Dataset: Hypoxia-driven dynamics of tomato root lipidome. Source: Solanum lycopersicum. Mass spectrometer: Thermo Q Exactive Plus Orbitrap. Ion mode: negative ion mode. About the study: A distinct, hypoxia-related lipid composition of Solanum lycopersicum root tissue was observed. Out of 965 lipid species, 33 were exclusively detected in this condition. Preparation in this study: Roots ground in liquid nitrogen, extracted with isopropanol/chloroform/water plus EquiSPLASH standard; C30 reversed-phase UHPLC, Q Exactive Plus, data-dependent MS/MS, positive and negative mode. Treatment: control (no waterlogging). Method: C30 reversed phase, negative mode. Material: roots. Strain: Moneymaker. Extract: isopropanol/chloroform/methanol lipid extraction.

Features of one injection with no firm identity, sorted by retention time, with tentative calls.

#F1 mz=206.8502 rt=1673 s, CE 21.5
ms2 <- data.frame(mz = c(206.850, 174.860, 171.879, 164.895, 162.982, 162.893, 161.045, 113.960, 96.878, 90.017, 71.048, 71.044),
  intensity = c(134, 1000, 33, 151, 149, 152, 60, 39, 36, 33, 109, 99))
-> Likely inorganic or metal-containing ion. (p = 0.80) The spectrum may be mixed.

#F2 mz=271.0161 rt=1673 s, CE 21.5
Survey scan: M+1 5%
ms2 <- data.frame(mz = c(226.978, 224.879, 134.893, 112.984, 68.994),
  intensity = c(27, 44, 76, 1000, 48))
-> Likely inorganic or metal-containing ion. (p = 0.80)

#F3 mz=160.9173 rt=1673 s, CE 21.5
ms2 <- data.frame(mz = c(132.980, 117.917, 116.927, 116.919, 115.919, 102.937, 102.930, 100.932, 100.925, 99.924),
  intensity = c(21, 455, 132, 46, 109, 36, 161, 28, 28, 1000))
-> Likely inorganic or metal-containing ion. (p = 0.80) The spectrum may be mixed.

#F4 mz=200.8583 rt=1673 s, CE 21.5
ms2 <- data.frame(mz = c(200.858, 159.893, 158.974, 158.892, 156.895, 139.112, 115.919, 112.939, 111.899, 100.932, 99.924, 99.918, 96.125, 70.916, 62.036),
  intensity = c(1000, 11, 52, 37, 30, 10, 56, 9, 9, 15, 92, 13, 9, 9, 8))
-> Likely inorganic or metal-containing ion. (p = 0.80)

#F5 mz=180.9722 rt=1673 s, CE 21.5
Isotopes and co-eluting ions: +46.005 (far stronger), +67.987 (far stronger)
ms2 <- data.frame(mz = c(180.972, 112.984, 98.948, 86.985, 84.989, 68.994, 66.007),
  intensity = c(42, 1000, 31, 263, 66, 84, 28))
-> Likely inorganic or metal-containing ion. (p = 0.80)

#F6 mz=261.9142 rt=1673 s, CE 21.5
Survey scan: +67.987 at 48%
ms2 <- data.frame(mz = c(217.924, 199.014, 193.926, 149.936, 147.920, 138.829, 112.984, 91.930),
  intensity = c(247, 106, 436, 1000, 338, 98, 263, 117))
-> Likely inorganic or metal-containing ion. (p = 0.80)

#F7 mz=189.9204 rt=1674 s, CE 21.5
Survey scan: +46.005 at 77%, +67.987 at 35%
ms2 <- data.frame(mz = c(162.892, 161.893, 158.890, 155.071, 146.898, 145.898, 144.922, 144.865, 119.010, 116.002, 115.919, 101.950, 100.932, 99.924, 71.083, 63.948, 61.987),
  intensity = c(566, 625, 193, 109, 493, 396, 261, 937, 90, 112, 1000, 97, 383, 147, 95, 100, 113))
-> Likely inorganic or metal-containing ion. (p = 0.80)

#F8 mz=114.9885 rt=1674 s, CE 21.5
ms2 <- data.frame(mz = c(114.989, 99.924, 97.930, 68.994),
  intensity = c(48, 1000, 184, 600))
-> Likely inorganic or metal-containing ion. A better scan would help confirm this. (p = 0.78) The spectrum may be mixed.

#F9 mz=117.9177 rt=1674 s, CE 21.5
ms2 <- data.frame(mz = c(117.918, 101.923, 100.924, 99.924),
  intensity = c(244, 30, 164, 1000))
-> Likely inorganic or metal-containing ion. A better scan would help confirm this. (p = 0.78) The spectrum may be mixed.

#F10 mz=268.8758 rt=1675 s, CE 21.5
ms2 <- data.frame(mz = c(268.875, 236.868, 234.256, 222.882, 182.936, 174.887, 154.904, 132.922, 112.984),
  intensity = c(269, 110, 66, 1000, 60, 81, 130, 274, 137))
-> Likely inorganic or metal-containing ion. (p = 0.80)

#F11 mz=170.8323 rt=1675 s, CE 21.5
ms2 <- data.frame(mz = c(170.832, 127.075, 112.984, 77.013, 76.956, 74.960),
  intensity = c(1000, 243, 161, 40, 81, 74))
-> Likely inorganic or metal-containing ion. (p = 0.80) The spectrum may be mixed.

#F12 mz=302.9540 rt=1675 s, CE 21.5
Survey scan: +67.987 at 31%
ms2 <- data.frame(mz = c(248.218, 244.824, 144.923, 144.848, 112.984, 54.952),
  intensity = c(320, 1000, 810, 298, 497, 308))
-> Likely inorganic or metal-containing ion. (p = 0.80)

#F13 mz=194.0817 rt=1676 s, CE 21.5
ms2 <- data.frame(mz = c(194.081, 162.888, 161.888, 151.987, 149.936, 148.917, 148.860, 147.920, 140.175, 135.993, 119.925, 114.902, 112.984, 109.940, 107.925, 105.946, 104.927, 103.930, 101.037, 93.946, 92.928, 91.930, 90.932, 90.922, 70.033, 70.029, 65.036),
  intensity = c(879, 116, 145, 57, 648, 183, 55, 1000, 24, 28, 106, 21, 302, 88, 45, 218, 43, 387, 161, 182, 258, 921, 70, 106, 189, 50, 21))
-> Likely inorganic or metal-containing ion. (p = 0.80) The spectrum may be mixed.

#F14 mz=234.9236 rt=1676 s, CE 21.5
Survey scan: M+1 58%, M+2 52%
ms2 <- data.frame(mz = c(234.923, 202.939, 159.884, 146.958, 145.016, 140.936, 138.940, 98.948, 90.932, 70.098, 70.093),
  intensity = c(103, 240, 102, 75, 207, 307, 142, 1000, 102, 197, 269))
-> Likely inorganic or metal-containing ion. (p = 0.80)

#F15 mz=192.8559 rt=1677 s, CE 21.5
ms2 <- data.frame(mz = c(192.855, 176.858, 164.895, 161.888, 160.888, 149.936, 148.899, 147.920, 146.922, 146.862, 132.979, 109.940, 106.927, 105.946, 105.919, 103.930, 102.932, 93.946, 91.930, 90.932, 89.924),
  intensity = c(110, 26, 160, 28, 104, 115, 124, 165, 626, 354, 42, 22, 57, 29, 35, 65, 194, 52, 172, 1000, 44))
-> Likely inorganic or metal-containing ion. (p = 0.80) The spectrum may be mixed.

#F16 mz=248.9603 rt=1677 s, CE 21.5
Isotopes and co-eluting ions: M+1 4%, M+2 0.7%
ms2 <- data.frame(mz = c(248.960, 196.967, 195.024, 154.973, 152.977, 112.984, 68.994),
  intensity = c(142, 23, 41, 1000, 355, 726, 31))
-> Likely inorganic or metal-containing ion. (p = 0.80)
